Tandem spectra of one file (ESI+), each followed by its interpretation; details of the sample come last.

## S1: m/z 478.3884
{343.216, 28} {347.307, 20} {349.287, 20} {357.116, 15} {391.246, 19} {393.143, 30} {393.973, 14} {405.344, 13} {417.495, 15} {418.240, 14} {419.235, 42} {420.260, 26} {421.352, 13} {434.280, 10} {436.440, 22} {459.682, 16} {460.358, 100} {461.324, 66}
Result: Ion formula probably C29H52NO4+. Some main peaks are unassigned, so the spectrum may be mixed. RT 18.8 min.

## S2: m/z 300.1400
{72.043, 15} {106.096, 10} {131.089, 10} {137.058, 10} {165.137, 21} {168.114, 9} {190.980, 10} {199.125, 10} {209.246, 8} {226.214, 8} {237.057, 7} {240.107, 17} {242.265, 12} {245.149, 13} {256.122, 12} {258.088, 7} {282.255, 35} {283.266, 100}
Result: By mass alone: 106.096 C3H12N3O+, 72.043 C3H6NO+. No confident formula. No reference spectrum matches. RT 19.7 min.

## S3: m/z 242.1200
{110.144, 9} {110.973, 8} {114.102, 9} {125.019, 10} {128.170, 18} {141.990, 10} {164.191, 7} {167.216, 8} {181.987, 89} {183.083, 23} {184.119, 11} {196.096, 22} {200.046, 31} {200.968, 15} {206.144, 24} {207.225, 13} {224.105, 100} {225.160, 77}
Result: Neutral losses: HCl to 206.144. By mass alone: 114.102 C5H12N3+. No confident formula. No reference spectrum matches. RT 19.8 min.

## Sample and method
Mass spectrometer: LTQ Velos ETD
Run type: blank
Method: lipidomics LC-MS/MS positive mode
Study: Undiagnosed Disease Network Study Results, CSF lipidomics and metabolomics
